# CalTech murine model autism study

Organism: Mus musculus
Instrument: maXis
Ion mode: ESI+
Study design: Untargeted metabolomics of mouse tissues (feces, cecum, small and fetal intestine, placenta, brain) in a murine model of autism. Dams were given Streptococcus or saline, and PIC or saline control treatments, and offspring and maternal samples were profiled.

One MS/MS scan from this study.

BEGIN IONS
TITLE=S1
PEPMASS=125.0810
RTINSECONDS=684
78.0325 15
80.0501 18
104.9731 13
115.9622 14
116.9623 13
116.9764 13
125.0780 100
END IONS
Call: Ion formula probably C5H9N4+. This scan alone may not settle the call.
